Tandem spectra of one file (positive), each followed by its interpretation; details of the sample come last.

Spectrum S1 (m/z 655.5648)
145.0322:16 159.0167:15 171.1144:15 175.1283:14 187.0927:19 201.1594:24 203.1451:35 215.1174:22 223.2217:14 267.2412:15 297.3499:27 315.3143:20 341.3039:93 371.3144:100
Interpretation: Ion formula probably C43H75O4+. Much of the strong signal is not assigned to this ion. Eluted at 3092 s.

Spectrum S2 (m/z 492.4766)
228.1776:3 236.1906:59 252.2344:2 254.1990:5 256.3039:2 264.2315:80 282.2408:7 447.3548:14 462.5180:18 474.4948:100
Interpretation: Composition C32H62NO2+; not identified further. This scan alone may not settle the call. Much of the strong signal is not assigned to this ion. Eluted at 3102 s.

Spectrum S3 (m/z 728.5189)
95.0852:3 109.1010:2 146.9817:100[C2H5NaO4P+] 184.0733:21 211.2058:4 239.2367:3 413.2061:4 441.2370:4[C21H39NaO6P+] 523.4715:53[C33H63O4+] 544.4974:2 545.4535:42 669.4447:9[C35H67NaO8P+] 728.5157:3[precursor]
Interpretation: Likely formula C38H76NO8P ([M+Na]+, ion C38H76NNaO8P+). Class: Glycerophospholipids. (p = 0.90). Eluted at 3131 s.

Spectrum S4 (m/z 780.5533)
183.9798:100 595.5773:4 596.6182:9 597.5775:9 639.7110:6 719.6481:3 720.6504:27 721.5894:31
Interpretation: Probably PC 36:5, C44H78NO8P, as [M+H]+. (p = 0.72). Eluted at 3139 s.

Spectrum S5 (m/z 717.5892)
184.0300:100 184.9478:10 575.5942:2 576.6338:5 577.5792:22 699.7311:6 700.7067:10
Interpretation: Tentatively the lipid PE-Cer 38:1;O2 (C40H81N2O6P, [M+H]+). (p = 0.55). Eluted at 3207 s.

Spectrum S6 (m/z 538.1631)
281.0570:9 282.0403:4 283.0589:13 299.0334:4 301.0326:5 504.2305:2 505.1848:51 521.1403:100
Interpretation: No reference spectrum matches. Ranked ion formulas (unconfirmed): C22H33N3NaO7S2+ (score 0.34, explains 93%); C24H29FN3O8S+ (score 0.22, explains 93%). Eluted at 3300 s.

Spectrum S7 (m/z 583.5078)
91.0538:29[C7H7+] 93.0695:39[C7H9+] 95.0852:63[C7H11+] 97.0645:34[C6H9O+] 105.0696:30[C8H9+] 107.0852:43[C8H11+] 109.1009:34[C8H13+] 119.0853:28[C9H11+] 121.1010:48[C9H13+] 133.1010:25[C10H13+] 135.1167:26[C10H15+] 279.2678:100[C19H35O+] 471.2996:23 583.5125:33[precursor]
Interpretation: Ion formula probably C39H67O3+. (p = 0.51). Eluted at 3317 s.

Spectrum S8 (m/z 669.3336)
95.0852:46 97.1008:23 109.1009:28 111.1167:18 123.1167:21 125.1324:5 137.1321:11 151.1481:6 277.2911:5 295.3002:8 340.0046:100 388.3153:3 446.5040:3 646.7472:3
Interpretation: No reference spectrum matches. No confident formula. Low-mass fragments fit 151.1481 C11H19+, 137.1321 C10H17+, 125.1324 C9H17+, 123.1167 C9H15+, 111.1167 C8H15+, 109.1009 C8H13+, 97.1008 C7H13+, 95.0852 C7H11+. Eluted at 3360 s.

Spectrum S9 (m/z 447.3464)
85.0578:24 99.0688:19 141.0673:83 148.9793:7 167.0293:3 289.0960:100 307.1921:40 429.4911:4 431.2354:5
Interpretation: Ion formula probably C28H47O4+. Much of the strong signal is not assigned to this ion. Eluted at 3407 s.

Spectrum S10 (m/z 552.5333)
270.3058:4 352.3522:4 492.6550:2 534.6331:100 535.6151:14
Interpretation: Likely inorganic or metal-containing ion. (p = 0.65). Eluted at 3428 s.

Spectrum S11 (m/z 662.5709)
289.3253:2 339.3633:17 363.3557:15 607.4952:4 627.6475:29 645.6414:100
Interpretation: Likely inorganic or metal-containing ion. (p = 0.80). Eluted at 3607 s.

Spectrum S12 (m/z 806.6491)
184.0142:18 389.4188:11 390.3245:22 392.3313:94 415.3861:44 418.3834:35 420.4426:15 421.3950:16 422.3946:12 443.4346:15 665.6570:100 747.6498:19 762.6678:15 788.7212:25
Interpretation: Tentatively the lipid HexCer 42:3;O3 (C48H89NO9, [M+H-H2O]+). Eluted at 3665 s.

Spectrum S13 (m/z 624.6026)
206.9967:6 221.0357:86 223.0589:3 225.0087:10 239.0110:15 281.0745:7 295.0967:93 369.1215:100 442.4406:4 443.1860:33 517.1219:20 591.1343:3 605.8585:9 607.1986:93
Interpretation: Likely siloxane background ion. This scan alone may not settle the call. (p = 0.93). Eluted at 3679 s.

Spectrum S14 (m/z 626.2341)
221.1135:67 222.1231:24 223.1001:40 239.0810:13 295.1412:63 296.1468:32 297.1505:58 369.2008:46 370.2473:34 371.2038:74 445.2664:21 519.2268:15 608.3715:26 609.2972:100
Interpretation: Likely siloxane background ion. This scan alone may not settle the call. (p = 0.93). Eluted at 3684 s.

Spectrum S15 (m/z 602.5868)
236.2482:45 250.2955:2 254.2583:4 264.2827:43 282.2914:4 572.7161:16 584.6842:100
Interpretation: Composition C40H76NO2+; not identified further. This scan alone may not settle the call. Much of the strong signal is not assigned to this ion. Eluted at 3686 s.

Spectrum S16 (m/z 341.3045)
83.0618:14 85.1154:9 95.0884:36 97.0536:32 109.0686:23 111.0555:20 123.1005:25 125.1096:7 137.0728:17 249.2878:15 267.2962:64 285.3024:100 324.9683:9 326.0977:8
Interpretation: Composition C21H41O3+; not identified further. This scan alone may not settle the call. Much of the strong signal is not assigned to this ion. Eluted at 3687 s.

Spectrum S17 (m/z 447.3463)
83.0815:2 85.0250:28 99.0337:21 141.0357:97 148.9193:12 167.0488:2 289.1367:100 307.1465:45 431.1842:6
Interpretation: Ion formula probably C28H47O4+. Much of the strong signal is not assigned to this ion. Eluted at 3702 s.

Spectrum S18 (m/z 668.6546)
95.0852:3 252.2686:4[C17H34N+] 264.2685:38[C18H34N+] 265.2525:13[C18H33O+] 282.2791:55[C18H36NO+] 283.2631:2 300.2894:56[C18H38NO2+] 318.3000:25[C18H40NO3+] 368.3885:17[C24H50NO+] 632.6339:21[C42H82NO2+] 650.6443:100[C42H84NO3+] 668.6565:3[precursor]
Interpretation: Probably Cer 42:0;O3, C42H85NO4, as [M+H]+. (p = 0.74). Eluted at 3863 s.

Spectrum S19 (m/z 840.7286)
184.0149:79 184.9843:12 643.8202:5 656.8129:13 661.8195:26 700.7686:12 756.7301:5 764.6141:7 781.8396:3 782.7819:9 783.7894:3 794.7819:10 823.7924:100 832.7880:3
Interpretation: Ion formula probably C50H98NO8+. This scan alone may not settle the call. Much of the strong signal is not assigned to this ion. Eluted at 3907 s.

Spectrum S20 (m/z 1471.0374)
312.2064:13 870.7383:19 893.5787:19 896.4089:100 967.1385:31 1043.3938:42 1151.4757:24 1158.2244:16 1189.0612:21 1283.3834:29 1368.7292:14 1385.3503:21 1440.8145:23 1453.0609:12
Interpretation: Ion formula probably C81H150NO17P2+. Much of the strong signal is not assigned to this ion. Eluted at 3950 s.

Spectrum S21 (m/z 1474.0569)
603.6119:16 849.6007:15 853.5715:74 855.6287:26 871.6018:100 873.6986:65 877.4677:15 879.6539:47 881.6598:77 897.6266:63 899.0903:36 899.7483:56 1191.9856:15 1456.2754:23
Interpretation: Ion formula probably C81H152NO17P2+. The selected precursor is its M+1 isotope peak. Eluted at 4000 s.

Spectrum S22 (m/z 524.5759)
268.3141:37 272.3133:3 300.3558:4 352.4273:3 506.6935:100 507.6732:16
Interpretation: Likely inorganic or metal-containing ion. (p = 0.80). Eluted at 4015 s.

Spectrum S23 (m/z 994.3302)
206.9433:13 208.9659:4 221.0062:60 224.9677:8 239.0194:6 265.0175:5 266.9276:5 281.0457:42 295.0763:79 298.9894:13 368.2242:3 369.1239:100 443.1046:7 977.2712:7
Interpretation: Likely siloxane background ion. This scan alone may not settle the call. (p = 0.93). Eluted at 4085 s.

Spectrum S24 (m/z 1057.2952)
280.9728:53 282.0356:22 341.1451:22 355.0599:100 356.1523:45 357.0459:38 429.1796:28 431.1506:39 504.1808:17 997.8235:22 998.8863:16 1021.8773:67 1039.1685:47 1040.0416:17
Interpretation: Likely siloxane background ion. This scan alone may not settle the call. (p = 0.93). Eluted at 4098 s.

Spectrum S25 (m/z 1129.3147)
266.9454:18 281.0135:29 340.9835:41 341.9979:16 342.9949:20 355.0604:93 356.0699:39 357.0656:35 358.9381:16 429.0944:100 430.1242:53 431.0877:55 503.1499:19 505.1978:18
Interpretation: Likely siloxane background ion. This scan alone may not settle the call. (p = 0.93). Eluted at 4130 s.

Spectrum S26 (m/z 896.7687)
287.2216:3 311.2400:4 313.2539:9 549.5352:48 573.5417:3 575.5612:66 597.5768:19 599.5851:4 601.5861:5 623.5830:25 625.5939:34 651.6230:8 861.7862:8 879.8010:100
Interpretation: Ion formula probably C57H102NO6+. Eluted at 4176 s.

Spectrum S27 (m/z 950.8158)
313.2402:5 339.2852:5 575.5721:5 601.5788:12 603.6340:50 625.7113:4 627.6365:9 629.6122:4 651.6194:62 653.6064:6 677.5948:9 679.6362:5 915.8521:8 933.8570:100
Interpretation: Ion formula probably C61H108NO6+. Eluted at 4229 s.

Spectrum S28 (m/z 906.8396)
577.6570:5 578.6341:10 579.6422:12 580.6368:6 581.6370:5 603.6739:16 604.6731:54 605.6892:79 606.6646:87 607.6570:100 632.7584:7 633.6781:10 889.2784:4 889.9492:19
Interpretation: Ion formula probably C57H110NO6+. The selected precursor is its M+2 isotope peak. Eluted at 4319 s.

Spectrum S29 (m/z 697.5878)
95.0851:2 109.1008:3 147.1168:4[C11H15+] 149.1324:2 161.1326:5[C12H17+] 175.1480:2 329.2448:100[C20H34NaO2+] 369.3517:12[C27H45+] 580.6384:10 697.5887:87[precursor]
Interpretation: Likely formula C47H78O2 ([M+Na]+, ion C47H78NaO2+). (p = 0.95). Eluted at 4359 s.

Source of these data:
Organism or sample type: Homo sapiens
Acquired on: LTQ Orbitrap Velos
This injection: time: 12 h; method: lipidomics LC-MS/MS, positive mode, HSS T3, LTQ Orbitrap Velos; material: primary lung fibroblasts; treatment: icMERS-CoV infection
Project: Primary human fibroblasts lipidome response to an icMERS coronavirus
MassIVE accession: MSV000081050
